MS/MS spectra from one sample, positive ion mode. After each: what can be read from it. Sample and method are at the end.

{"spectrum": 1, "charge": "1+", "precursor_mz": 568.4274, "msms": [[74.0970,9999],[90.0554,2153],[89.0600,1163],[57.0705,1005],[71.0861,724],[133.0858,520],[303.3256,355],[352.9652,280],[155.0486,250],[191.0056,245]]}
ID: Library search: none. Candidate ion formulas, none certain: C36H59NO2P+, score 0.15. By mass alone: 90.0554 C3H8NO2+, 89.0600 C4H9O2+, 74.0970 C4H12N+, 71.0861 C5H11+, 57.0705 C4H9+. Eluted at 11.4 min.

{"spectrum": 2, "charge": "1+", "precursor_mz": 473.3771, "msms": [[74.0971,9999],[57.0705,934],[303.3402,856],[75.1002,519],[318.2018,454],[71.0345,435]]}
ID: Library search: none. Candidate ion formulas, none certain: C26H53N2O3S+, score 0.24. By mass alone: 74.0971 C4H12N+, 57.0705 C4H9+. Eluted at 11.2 min.

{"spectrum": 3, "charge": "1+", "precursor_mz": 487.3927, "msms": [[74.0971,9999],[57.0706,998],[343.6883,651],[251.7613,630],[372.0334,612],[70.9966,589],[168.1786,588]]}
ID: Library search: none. Candidate ion formulas, none certain: C27H55N2O3S+, score 0.11. By mass alone: 74.0971 C4H12N+. Eluted at 11.6 min.

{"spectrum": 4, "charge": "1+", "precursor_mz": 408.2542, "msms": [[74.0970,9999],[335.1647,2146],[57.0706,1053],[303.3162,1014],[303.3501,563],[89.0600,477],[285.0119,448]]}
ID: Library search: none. Candidate ion formulas, none certain: C26H34NO3+, score 0.33. By mass alone: 74.0970 C4H12N+. Eluted at 11.7 min.

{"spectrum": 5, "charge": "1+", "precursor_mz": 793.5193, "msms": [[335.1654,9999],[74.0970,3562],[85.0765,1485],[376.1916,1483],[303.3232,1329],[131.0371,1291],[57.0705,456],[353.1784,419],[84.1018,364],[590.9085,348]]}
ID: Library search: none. No confident formula. By mass alone: 85.0765 C4H9N2+, 74.0970 C4H12N+. Eluted at 11.8 min.

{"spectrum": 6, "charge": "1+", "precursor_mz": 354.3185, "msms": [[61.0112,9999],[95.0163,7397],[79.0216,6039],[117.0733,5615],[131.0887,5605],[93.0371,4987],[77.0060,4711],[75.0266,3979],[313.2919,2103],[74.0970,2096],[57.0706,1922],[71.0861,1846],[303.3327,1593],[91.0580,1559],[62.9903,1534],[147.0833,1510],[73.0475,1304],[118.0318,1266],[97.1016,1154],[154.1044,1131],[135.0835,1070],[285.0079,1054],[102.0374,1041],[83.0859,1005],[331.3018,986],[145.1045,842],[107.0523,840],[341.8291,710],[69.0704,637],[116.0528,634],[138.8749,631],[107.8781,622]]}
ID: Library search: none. No confident formula. By mass alone: 97.1016 C7H13+, 83.0859 C6H11+, 74.0970 C4H12N+, 71.0861 C5H11+, 69.0704 C5H9+. Eluted at 11.5 min.

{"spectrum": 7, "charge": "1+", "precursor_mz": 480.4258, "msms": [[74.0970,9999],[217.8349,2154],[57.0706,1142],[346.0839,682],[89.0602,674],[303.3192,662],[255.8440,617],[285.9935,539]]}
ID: Best ion formula, uncertain: C26H58NO6+. Likely class: Organooxygen compounds. A better scan would help confirm this. (p = 0.85). Eluted at 11.5 min.
Annotated peaks: 57.0706 C4H9+

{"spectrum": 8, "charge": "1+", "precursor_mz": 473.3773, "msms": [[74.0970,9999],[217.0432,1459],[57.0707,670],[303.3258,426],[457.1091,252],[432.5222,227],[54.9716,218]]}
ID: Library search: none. Candidate ion formulas, none certain: C26H53N2O3S+, score 0.35. By mass alone: 74.0970 C4H12N+. Eluted at 11.3 min.

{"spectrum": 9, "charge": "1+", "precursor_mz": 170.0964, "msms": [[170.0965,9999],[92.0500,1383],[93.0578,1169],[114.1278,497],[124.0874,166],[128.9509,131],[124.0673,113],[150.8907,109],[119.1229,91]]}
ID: Best ion formula, uncertain: C12H12N+. This spectrum alone may not be enough to confirm it. (p = 0.76). Eluted at 11.1 min.
Annotated peaks: 92.0500 C6H6N+; 93.0578 C6H7N+•; 170.0965 C12H12N+ precursor

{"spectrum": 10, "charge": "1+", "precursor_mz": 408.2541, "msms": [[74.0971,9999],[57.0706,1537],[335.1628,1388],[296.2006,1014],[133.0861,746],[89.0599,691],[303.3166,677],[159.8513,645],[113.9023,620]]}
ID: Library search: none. Candidate ion formulas, none certain: C26H34NO3+, score 0.34. By mass alone: 133.0861 C6H13O3+, 89.0599 C4H9O2+, 74.0971 C4H12N+. Eluted at 11.4 min.

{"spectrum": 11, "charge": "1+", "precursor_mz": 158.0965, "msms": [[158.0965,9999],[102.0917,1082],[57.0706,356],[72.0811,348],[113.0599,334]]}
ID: Best ion formula, uncertain: C11H12N+. Possibly formed in the source. Eluted at 11.6 min.

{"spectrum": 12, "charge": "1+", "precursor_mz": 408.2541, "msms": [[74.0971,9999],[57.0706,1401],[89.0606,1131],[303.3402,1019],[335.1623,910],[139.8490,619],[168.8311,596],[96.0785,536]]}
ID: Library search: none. Candidate ion formulas, none certain: C26H34NO3+, score 0.23. By mass alone: 74.0971 C4H12N+. Eluted at 11.2 min.

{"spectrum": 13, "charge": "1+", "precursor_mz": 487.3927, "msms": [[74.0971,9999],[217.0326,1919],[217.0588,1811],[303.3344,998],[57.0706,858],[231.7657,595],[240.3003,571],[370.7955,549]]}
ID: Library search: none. Candidate ion formulas, none certain: C27H55N2O3S+, score 0.21. By mass alone: 74.0971 C4H12N+. Eluted at 11.1 min.

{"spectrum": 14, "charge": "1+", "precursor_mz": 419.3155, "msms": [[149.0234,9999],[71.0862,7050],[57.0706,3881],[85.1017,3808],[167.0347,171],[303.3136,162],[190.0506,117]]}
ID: C26H43O4+; most likely C26H42O4 as [M+H]+. No structure assigned. Likely class: Benzene and substituted derivatives. (p = 0.99). Eluted at 11.8 min.
Annotated peaks: 57.0706 C4H9+; 71.0862 C5H11+; 85.1017 C6H13+; 149.0234 C8H5O3+
Candidates for C26H42O4 [M+H]+, with the chance of each: Diisononyl phthalate, CC(C)CCCCCCOC(=O)c1ccccc1C(=O)OCCCCCCC(C)C 0.30; Bis(3,5,5-trimethylhexyl) phthalate, CC(CCOC(=O)c1ccccc1C(=O)OCCC(C)CC(C)(C)C)CC(C)(C)C 0.05; bis(2,4-dimethylheptyl) benzene-1,2-dicarboxylate, CCCC(C)CC(C)COC(=O)c1ccccc1C(=O)OCC(C)CC(C)CCC 0.03; none of these 0.62

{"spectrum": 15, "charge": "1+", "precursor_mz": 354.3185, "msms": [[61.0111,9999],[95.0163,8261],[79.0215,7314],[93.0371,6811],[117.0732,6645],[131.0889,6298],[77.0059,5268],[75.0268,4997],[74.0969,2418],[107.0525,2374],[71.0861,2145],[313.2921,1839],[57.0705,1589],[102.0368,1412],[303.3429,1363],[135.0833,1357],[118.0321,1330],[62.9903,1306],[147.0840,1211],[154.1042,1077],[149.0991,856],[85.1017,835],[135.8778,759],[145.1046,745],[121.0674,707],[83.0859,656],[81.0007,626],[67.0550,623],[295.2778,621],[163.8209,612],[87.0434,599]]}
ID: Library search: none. No confident formula. By mass alone: 85.1017 C6H13+, 83.0859 C6H11+, 74.0969 C4H12N+, 71.0861 C5H11+, 57.0705 C4H9+. Eluted at 11.3 min.

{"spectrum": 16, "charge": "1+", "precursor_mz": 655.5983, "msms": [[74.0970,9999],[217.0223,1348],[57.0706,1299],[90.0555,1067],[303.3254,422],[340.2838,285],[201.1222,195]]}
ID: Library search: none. Candidate ion formulas, none certain: C39H79N2O5+, score 0.35. By mass alone: 90.0555 C3H8NO2+, 74.0970 C4H12N+. Eluted at 11.7 min.

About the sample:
Source given for the study: environmental samples
Acquired on: Q Exactive HF
Preparation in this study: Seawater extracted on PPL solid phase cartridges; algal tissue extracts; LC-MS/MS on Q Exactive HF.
Water position: Benthos
Extract: PPL solid phase extraction
Material: seawater dissolved organic matter
Setting: kelp forest site 2
Study: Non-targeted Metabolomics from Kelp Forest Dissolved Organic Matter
